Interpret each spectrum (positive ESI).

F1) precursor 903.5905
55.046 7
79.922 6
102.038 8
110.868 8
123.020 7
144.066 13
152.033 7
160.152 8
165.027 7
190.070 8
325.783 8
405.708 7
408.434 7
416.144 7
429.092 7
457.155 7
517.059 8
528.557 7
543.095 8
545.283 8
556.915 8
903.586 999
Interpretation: Best ion formula, uncertain: C56H77N4O6+. The selected precursor is its M+2 isotope peak. Retention 12.1 min.

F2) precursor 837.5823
279.059 420 C8H17NaO7P+
280.063 32
323.085 999 C10H21NaO8P+
324.088 88
337.269 82 C19H38NaO3+
355.281 46 C19H40NaO4+
367.111 775 C12H25NaO9P+
368.115 94
381.296 83 C21H42NaO4+
399.306 336 C21H44NaO5+
400.310 66
411.138 241 C14H29NaO10P+
412.139 30
425.321 81 C23H46NaO5+
435.246 38
443.332 705 C23H48NaO6+
444.336 170
461.260 37
469.346 60 C25H50NaO6+
479.271 67 C21H45NaO8P+
487.358 663 C25H52NaO7+
488.362 164
505.288 88 C23H47NaO8P+
523.299 69 C23H49NaO9P+
531.384 333 C27H56NaO8+
532.388 103
549.313 68 C25H51NaO9P+
567.330 35
593.338 37
837.577 878 precursor
Interpretation: Best ion formula, uncertain: C42H87NaO12P+. (p = 0.54). Retention 12.3 min.
Chance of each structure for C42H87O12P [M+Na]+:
  CCCCCCCCCCCCCOCCOCCOCCOCCOP(=O)(O)OCCOCCOCCOCCOCCCCCCCCCCCCC (in silico) (10%)
  CCCCCCCCCCCCCOCCOCCOCCOCCOCCOP(=O)(O)OCCOCCOCCOCCCCCCCCCCCCC (in silico) (3%)
  not listed (87%)

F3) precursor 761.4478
149.020 36
230.992 70 C6H8NaO6S+
249.003 49 C6H10NaO7S+
285.241 91 C17H33O3+
307.223 56 C17H32NaO3+
325.233 479 C17H34NaO4+
326.237 72
341.050 39
535.431 999 C31H60NaO5+
536.434 357
551.251 45
Interpretation: A weak lead: SQDG 28:0, C37H70O12S, [M+Na]+. (p = 0.69). Retention 12.4 min.

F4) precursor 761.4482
230.993 54 C6H8NaO6S+
249.003 56 C6H10NaO7S+
285.241 84 C17H33O3+
307.224 47 C17H32NaO3+
325.234 449 C17H34NaO4+
326.237 54
341.050 36
535.431 999
536.435 244
551.247 33
Interpretation: A weak lead: SQDG 28:0, C37H70O12S, [M+Na]+. (p = 0.69). Retention 11.9 min.

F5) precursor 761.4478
70.955 90
82.107 94
87.961 94
93.129 88
104.107 189
131.087 88 C7H15S+
138.948 79
146.946 96
152.849 105
168.042 115
174.935 106
192.123 175
207.106 84
220.162 91
283.916 91
285.241 115 C17H33O3+
288.290 84
313.274 184
325.233 488 C17H34NaO4+
337.291 99 C22H41S+
342.328 79
379.343 93
421.650 86
450.756 100
486.378 238
487.377 107
490.236 87
504.327 176
521.589 90
535.430 999
536.430 174
664.076 88
747.588 93
Interpretation: Ion C37H70NaO12S+, likely [M+Na]+ of C37H70O12S; structure open. Likely class: Glycerolipids. This scan alone may not settle the call. (p = 0.87). Retention 12.3 min.

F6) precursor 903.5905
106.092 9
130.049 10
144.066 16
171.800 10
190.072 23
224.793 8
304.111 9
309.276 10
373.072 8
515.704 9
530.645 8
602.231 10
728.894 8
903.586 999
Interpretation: Best ion formula, uncertain: C56H77N4O6+. The selected precursor is its M+2 isotope peak. Retention 12.1 min.

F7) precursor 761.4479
149.020 33
230.992 69 C6H8NaO6S+
249.003 69 C6H10NaO7S+
285.241 83 C17H33O3+
307.223 54 C17H32NaO3+
325.234 499 C17H34NaO4+
326.237 105
341.050 36
535.431 999 C31H60NaO5+
536.434 471
551.247 39
Interpretation: A weak lead: SQDG 28:0, C37H70O12S, [M+Na]+. (p = 0.69). Retention 12.1 min.

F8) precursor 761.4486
230.992 63
249.003 55 C6H10NaO7S+
285.241 90 C17H33O3+
307.223 53 C17H32NaO3+
325.234 471 C17H34NaO4+
341.050 34
535.431 999 C31H60NaO5+
536.434 98
Interpretation: A weak lead: SQDG 28:0, C37H70O12S, [M+Na]+. (p = 0.69). Retention 12.5 min.

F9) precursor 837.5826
279.059 431 C8H17NaO7P+
323.085 999 C10H21NaO8P+
324.088 67
337.269 99 C19H38NaO3+
355.280 46 C19H40NaO4+
367.111 660 C12H25NaO9P+
368.115 57
381.295 85 C21H42NaO4+
399.306 396 C21H44NaO5+
400.312 58
411.137 217 C14H29NaO10P+
425.324 65 C25H45O5+
435.247 37
443.332 662 C23H48NaO6+
444.336 148
461.261 53 C21H43NaO7P+
469.350 40
479.273 92 C21H45NaO8P+
487.359 525 C25H52NaO7+
488.361 114
505.287 79 C23H47NaO8P+
523.297 62 C23H49NaO9P+
531.385 289
532.388 74
549.315 48 C25H51NaO9P+
561.395 38
593.337 34
837.578 722 precursor
Interpretation: Best ion formula, uncertain: C42H87NaO12P+. (p = 0.54). Retention 12.7 min.
Chance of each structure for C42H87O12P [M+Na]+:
  CCCCCCCCCCCCCOCCOCCOCCOCCOP(=O)(O)OCCOCCOCCOCCOCCCCCCCCCCCCC (in silico) (10%)
  CCCCCCCCCCCCCOCCOCCOCCOCCOCCOP(=O)(O)OCCOCCOCCOCCCCCCCCCCCCC (in silico) (3%)
  not listed (87%)

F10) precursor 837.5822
235.034 32
279.059 431 C8H17NaO7P+
280.063 32
323.085 999 C10H21NaO8P+
324.089 90
337.270 99 C19H38NaO3+
355.280 43 C19H40NaO4+
367.111 681 C12H25NaO9P+
368.115 77
381.296 84 C21H42NaO4+
399.307 407 C21H44NaO5+
400.310 68
411.137 249 C14H29NaO10P+
425.322 86 C23H46NaO5+
435.247 37
443.333 659 C23H48NaO6+
444.336 166
461.266 34
469.350 51
479.271 82 C21H45NaO8P+
487.359 590 C25H52NaO7+
488.362 129
505.289 74 C23H47NaO8P+
523.300 53
531.384 305 C27H56NaO8+
532.389 89
549.312 58
561.392 36
567.325 40 C25H53NaO10P+
593.337 42
837.579 729 precursor
Interpretation: Best ion formula, uncertain: C42H87NaO12P+. (p = 0.54). Retention 12.5 min.
Chance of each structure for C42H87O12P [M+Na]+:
  CCCCCCCCCCCCCOCCOCCOCCOCCOP(=O)(O)OCCOCCOCCOCCOCCCCCCCCCCCCC (in silico) (10%)
  CCCCCCCCCCCCCOCCOCCOCCOCCOCCOP(=O)(O)OCCOCCOCCOCCCCCCCCCCCCC (in silico) (3%)
  not listed (87%)

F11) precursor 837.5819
235.033 31
279.059 459 C8H17NaO7P+
280.064 34
323.085 999 C10H21NaO8P+
324.088 95
337.270 100 C19H38NaO3+
355.280 48 C19H40NaO4+
367.111 642 C12H25NaO9P+
368.114 67
381.296 100 C21H42NaO4+
399.306 421 C21H44NaO5+
400.310 67
411.137 201 C14H29NaO10P+
425.321 72 C23H46NaO5+
435.244 45
443.332 747 C23H48NaO6+
444.336 151
461.262 39
469.346 47 C25H50NaO6+
479.272 88 C21H45NaO8P+
487.358 505 C25H52NaO7+
488.362 123
505.287 91 C23H47NaO8P+
523.299 63 C23H49NaO9P+
531.384 290 C27H56NaO8+
532.386 69
549.316 57
561.393 35
593.342 46
837.578 715 precursor
Interpretation: Best ion formula, uncertain: C42H87NaO12P+. (p = 0.54). Retention 12.7 min.
Chance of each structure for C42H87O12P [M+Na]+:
  CCCCCCCCCCCCCOCCOCCOCCOCCOP(=O)(O)OCCOCCOCCOCCOCCCCCCCCCCCCC (in silico) (10%)
  CCCCCCCCCCCCCOCCOCCOCCOCCOCCOP(=O)(O)OCCOCCOCCOCCCCCCCCCCCCC (in silico) (3%)
  not listed (87%)

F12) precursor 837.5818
279.059 460 C8H17NaO7P+
280.061 32
323.085 999
324.088 62
337.269 86 C19H38NaO3+
355.280 39
367.111 599
368.113 62
381.295 113 C21H42NaO4+
399.306 376 C21H44NaO5+
400.309 60
411.137 196
425.321 67 C23H46NaO5+
435.245 44 C19H41NaO7P+
443.332 723 C23H48NaO6+
444.336 125
461.262 50 C21H43NaO7P+
469.345 46
479.272 104 C21H45NaO8P+
487.358 505 C25H52NaO7+
488.362 114
505.286 77 C23H47NaO8P+
523.297 70 C23H49NaO9P+
531.384 268 C27H56NaO8+
532.388 48
549.315 59 C25H51NaO9P+
561.397 31
567.326 36
589.427 32
593.336 34
837.577 728 precursor
Interpretation: Best ion formula, uncertain: C42H87NaO12P+. (p = 0.54). Retention 12.9 min.
Chance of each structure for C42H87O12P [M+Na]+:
  CCCCCCCCCCCCCOCCOCCOCCOCCOP(=O)(O)OCCOCCOCCOCCOCCCCCCCCCCCCC (in silico) (10%)
  CCCCCCCCCCCCCOCCOCCOCCOCCOCCOP(=O)(O)OCCOCCOCCOCCCCCCCCCCCCC (in silico) (3%)
  not listed (87%)

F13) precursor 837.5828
279.059 466 C8H17NaO7P+
323.085 999 C10H21NaO8P+
324.088 110
337.270 92 C19H38NaO3+
355.280 48 C19H40NaO4+
367.111 867 C12H25NaO9P+
368.115 113
381.296 90 C21H42NaO4+
399.306 358 C21H44NaO5+
400.310 72
411.137 305 C14H29NaO10P+
412.142 36
425.322 81 C23H46NaO5+
435.249 33
443.332 787 C23H48NaO6+
444.336 166
461.263 43 C21H43NaO7P+
469.347 68 C25H50NaO6+
479.271 82 C21H45NaO8P+
487.358 725 C25H52NaO7+
488.362 185
505.288 80 C23H47NaO8P+
523.299 70 C23H49NaO9P+
531.384 375 C27H56NaO8+
532.387 98
549.312 66 C25H51NaO9P+
567.324 56 C25H53NaO10P+
593.340 63 C27H55NaO10P+
611.458 31
837.574 918 precursor
Interpretation: Best ion formula, uncertain: C42H87NaO12P+. (p = 0.54). Retention 12.1 min.
Chance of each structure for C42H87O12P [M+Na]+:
  CCCCCCCCCCCCCOCCOCCOCCOCCOP(=O)(O)OCCOCCOCCOCCOCCCCCCCCCCCCC (in silico) (10%)
  CCCCCCCCCCCCCOCCOCCOCCOCCOCCOP(=O)(O)OCCOCCOCCOCCCCCCCCCCCCC (in silico) (3%)
  not listed (87%)

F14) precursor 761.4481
230.993 63 C6H8NaO6S+
249.003 66 C6H10NaO7S+
285.242 72 C17H33O3+
307.224 51 C17H32NaO3+
325.234 429 C17H34NaO4+
326.237 60
535.431 999
536.435 254
551.247 32
Interpretation: A weak lead: SQDG 28:0, C37H70O12S, [M+Na]+. (p = 0.69). Retention 11.9 min.

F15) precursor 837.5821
279.059 404 C8H17NaO7P+
280.062 31
323.085 999 C10H21NaO8P+
324.089 101
337.270 84 C19H38NaO3+
355.281 43 C19H40NaO4+
367.111 759 C12H25NaO9P+
368.115 95
381.296 95 C21H42NaO4+
399.306 362 C21H44NaO5+
400.310 75
411.138 252 C14H29NaO10P+
412.140 47
425.322 75 C23H46NaO5+
443.332 681 C23H48NaO6+
444.336 174
461.262 51 C21H43NaO7P+
469.348 52 C25H50NaO6+
479.273 82 C21H45NaO8P+
487.359 658 C25H52NaO7+
488.362 175
505.288 61 C23H47NaO8P+
523.299 67 C23H49NaO9P+
531.384 324 C27H56NaO8+
532.388 107
549.315 71 C25H51NaO9P+
567.325 37
593.338 46 C27H55NaO10P+
837.578 850 precursor
Interpretation: Best ion formula, uncertain: C42H87NaO12P+. (p = 0.54). Retention 12.3 min.
Chance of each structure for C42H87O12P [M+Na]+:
  CCCCCCCCCCCCCOCCOCCOCCOCCOP(=O)(O)OCCOCCOCCOCCOCCCCCCCCCCCCC (in silico) (10%)
  CCCCCCCCCCCCCOCCOCCOCCOCCOCCOP(=O)(O)OCCOCCOCCOCCCCCCCCCCCCC (in silico) (3%)
  not listed (87%)

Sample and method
Source given for the study: environmental samples
MS platform: LTQ Orbitrap Elite
Extract: PPL solid-phase extraction
Latitude and longitude as deposited: 32.87 N, 117.26 W
Method: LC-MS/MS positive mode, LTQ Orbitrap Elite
Material: seawater or river water
Setting: pier ocean water
Study: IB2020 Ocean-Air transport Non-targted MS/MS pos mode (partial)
